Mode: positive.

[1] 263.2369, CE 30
67.054  26 "C5H7+ loss of C13H24O"
81.070  62 "C6H9+ loss of C12H22O"
95.085  63 "C7H11+ loss of C11H20O"
109.101  53 "C8H13+ loss of C10H18O"
119.085  18 "C9H11+ loss of C9H20O"
121.102  22 "C9H13+ loss of C9H18O"
123.116  33 "C9H15+ loss of C9H16O"
133.101  29 "C10H13+ loss of C8H18O"
135.117  21 "C10H15+ loss of C8H16O"
147.117  29 "C11H15+ loss of C7H16O"
161.132  19 "C12H17+ loss of C6H14O"
175.148  19 "C13H19+ loss of C5H12O"
245.226  79 "C18H29+ loss of H2O"
263.237  100 "C18H31O+ precursor"
Result: The ion is C18H31O+. Class: Fatty Acyls. Retention 5.5 min.

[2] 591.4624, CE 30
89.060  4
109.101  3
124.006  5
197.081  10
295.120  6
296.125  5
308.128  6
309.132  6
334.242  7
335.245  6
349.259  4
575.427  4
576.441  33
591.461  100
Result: Low-mass fragments fit 109.101 C8H13+, 89.060 C4H9O2+. No confident formula. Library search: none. Retention 5.7 min.

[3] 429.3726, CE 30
57.070  10 "C4H9+"
69.070  24 "C5H9+"
71.086  11 "C5H11+"
111.044  35 "C6H7O2+"
129.055  40
163.112  17 "C11H15O+"
165.091  100 "C10H13O2+"
177.091  11 "C11H13O2+"
191.107  11 "C12H15O2+"
197.117  11
205.122  15 "C13H17O2+"
215.127  78
219.138  9 "C14H19O2+"
429.370  19 "C29H49O2+ precursor"
Result: Tentative composition C29H49O2+. Retention 5.8 min.

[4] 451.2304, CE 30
171.063  4 "C6H12NaO4+"
173.078  48 "C6H14NaO4+"
451.230  100 "C22H36NaO8+ precursor"
Result: [M+Na]+ of C22H36O8; best candidate, uncertain: CC1(C)COC(=O)CCCCC(=O)OCC(C)(C)COC(=O)CCCCC(=O)OC1. This ion alone may not settle the call. Retention 5.8 min.

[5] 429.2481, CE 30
57.070  10 "C4H9+"
69.070  28 "C5H9+"
71.086  10 "C5H11+"
101.060  11 "C5H9O2+"
111.044  46 "C6H7O2+"
129.055  48 "C6H9O3+"
163.112  17 "C11H15O+"
165.091  96 "C10H13O2+"
179.107  10 "C11H15O2+"
191.107  10 "C12H15O2+"
197.117  15 "C11H17O3+"
205.122  13 "C13H17O2+"
215.127  100 "C11H19O4+"
429.249  42 "C22H37O8+ precursor"
Result: Tentative composition C22H37O8+. The spectrum may be mixed. Retention 5.8 min.

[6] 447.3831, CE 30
57.070  22 "C4H9+"
69.070  25 "C5H9+"
71.086  21 "C5H11+"
81.070  14 "C6H9+"
83.086  25 "C6H11+"
85.101  12 "C6H13+"
97.101  25 "C7H13+"
111.117  23 "C8H15+"
129.055  15 "C6H9O3+"
165.091  39 "C10H13O2+"
181.086  23 "C10H13O3+"
215.128  44
216.131  39
430.251  100
Result: Tentative composition C29H51O3+. Class: Prenol lipids. The spectrum may be mixed. Retention 5.8 min.
Structure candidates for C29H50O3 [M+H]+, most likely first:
Tocopherylquinone, CC1=C(C)C(=O)C(CCC(C)(O)CCCC(C)CCCC(C)CCCC(C)C)=C(C)C1=O 46%
Cc1c(C)c2c(c(C)c1OO)CCC(C)(CCCC(C)CCCC(C)CCCC(C)C)O2 3%
other 51%

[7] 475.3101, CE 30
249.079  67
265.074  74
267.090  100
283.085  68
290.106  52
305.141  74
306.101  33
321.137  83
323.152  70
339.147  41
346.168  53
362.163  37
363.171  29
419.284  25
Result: No confident formula. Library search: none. The spectrum may be mixed. Retention 5.8 min.

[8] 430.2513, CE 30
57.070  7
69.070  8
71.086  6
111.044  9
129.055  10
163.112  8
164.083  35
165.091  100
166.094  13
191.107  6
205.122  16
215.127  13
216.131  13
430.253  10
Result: Tentative composition C22H37O8+. What was isolated is the M+1 isotope of that ion. The spectrum may be mixed. Retention 5.8 min.

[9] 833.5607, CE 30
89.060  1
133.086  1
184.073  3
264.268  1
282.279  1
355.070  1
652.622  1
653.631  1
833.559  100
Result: Low-mass fragments fit 133.086 C6H13O3+, 89.060 C4H9O2+. No confident formula. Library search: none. Retention 6.0 min.

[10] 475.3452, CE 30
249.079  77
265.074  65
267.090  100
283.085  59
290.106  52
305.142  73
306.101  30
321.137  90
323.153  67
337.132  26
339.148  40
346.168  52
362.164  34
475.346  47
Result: No confident formula. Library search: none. Retention 6.0 min.

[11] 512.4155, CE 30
57.070  16 "C4H9+"
71.086  23 "C5H11+"
73.065  6 "C4H9O+"
85.101  18 "C6H13+"
89.060  100 "C4H9O2+"
117.091  4 "C6H13O2+"
130.086  5
133.086  51 "C6H13O3+"
177.112  11 "C8H17O4+"
Result: Tentatively Dodecylheptaglycol, CCCCCCCCCCCCOCCOCCOCCOCCOCCOCCOCCO or a related isomer (C26H54O8, [M+NH4]+). Class: Organooxygen compounds. Retention 6.5 min.
Structure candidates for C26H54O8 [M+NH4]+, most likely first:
Dodecylheptaglycol, CCCCCCCCCCCCOCCOCCOCCOCCOCCOCCOCCO 54%
other 46%

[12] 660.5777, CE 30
71.086  8 "C5H11+"
81.070  16 "C6H9+"
83.085  13 "C6H11+"
87.044  7 "C4H7O2+"
89.060  24
95.086  23 "C7H11+"
97.101  8 "C7H13+"
109.101  17 "C8H13+"
123.117  10 "C9H15+"
133.086  15
211.206  7 "C14H27O+"
239.237  17 "C16H31O+"
285.242  39 "C17H33O3+"
313.274  100 "C19H37O3+"
Result: Ion C38H78NO7+, likely [M+NH4]+ of C38H74O7; structure open. This ion alone may not settle the call. Retention 6.5 min.

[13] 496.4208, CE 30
57.070  21 "C4H9+"
71.085  21 "C5H11+"
73.029  9 "C3H5O2+"
85.101  15 "C6H13+"
87.044  7 "C4H7O2+"
89.060  100
95.086  7 "C7H11+"
97.101  6 "C7H13+"
103.039  7 "C4H7O3+"
133.086  57
177.112  13
184.074  7
207.175  7 "C14H23O+"
428.365  11
Result: Tentatively 3,6,9,12,15,18-Hexaoxadotriacontan-1-ol, CCCCCCCCCCCCCCOCCOCCOCCOCCOCCOCCO or a related isomer (C26H54O7, [M+NH4]+). Class: Organooxygen compounds. Retention 6.5 min.
Structure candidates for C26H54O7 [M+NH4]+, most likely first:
3,6,9,12,15,18-Hexaoxadotriacontan-1-ol, CCCCCCCCCCCCCCOCCOCCOCCOCCOCCOCCO 56%
other 44%

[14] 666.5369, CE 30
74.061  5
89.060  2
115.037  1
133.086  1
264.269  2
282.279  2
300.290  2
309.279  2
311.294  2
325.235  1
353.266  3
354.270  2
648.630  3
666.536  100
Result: Tentative composition C38H74NaO7+. What was isolated is the M+1 isotope of that ion. Retention 6.6 min.

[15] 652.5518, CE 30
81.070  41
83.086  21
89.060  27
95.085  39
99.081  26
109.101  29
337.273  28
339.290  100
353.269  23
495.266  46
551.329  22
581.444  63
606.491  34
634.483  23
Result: Low-mass fragments fit 109.101 C8H13+, 99.081 C6H11O+, 95.085 C7H11+, 89.060 C4H9O2+, 83.086 C6H11+, 81.070 C6H9+. No confident formula. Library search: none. Retention 6.6 min.

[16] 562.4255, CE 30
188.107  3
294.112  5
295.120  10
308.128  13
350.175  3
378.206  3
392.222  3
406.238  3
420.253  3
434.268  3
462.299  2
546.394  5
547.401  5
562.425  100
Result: Formula candidates: C37H56NO3+ (100% of fragment height). Assuming C37H56NO3+: main product ions: 546.394 C36H52NO3+, 462.299 C30H40NO3+, 434.268 C28H36NO3+, 420.253 C27H34NO3+, 406.238 C26H32NO3+, 392.222 C25H30NO3+, 378.206 C24H28NO3+, 350.175 C22H24NO3+, 308.128 C19H18NO3+, 294.112 C18H16NO3+, 188.107 C12H14NO+. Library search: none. Retention 6.7 min.

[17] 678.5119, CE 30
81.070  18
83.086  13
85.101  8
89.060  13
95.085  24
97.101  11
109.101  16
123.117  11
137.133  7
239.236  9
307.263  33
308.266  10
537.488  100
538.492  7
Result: Low-mass fragments fit 137.133 C10H17+, 123.117 C9H15+, 109.101 C8H13+, 97.101 C7H13+, 95.085 C7H11+, 89.060 C4H9O2+, 85.101 C6H13+, 83.086 C6H11+, 81.070 C6H9+. No confident formula. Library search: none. Retention 7.2 min.

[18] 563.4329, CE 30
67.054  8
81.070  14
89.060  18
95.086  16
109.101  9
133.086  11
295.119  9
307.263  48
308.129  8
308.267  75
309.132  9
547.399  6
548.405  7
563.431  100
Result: The ion is C30H60NO8+. Class: Fatty Acyls. What was isolated is the M+1 isotope of that ion. Retention 7.2 min.

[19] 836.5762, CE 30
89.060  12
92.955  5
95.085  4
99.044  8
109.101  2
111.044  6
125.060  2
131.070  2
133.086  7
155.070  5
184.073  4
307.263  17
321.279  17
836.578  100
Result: Low-mass fragments fit 155.070 C8H11O3+, 133.086 C6H13O3+, 131.070 C6H11O3+, 125.060 C7H9O2+, 111.044 C6H7O2+, 109.101 C8H13+, 99.044 C5H7O2+, 95.085 C7H11+, 89.060 C4H9O2+. No confident formula. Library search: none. Retention 7.3 min.

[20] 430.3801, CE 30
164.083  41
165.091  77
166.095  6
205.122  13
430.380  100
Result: Low-mass fragments fit 165.091 C10H13O2+. No confident formula. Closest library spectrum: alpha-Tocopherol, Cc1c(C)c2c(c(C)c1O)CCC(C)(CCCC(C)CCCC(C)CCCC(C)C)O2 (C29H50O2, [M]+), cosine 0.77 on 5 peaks; too weak to name it. Retention 7.3 min.

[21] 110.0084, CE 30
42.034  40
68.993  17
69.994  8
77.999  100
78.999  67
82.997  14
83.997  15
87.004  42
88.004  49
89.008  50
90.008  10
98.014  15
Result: No confident formula. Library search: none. The spectrum may be mixed. Retention 7.4 min.

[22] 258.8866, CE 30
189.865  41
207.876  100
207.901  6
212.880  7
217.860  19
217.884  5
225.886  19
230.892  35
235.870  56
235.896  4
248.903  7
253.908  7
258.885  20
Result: Likely inorganic or metal-containing ion. Retention 7.5 min.

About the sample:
Sample origin: Lacticaseibacillus casei
Acquired on: Thermo Orbitrap Exploris 120
Sample: method: positive ion mode, reversed phase; dose: 1.5 mM; treatment: hydrogen peroxide oxidative stress; time: 2 hours; medium: MRS; material: bacterial cells; genotype: wild type
Title: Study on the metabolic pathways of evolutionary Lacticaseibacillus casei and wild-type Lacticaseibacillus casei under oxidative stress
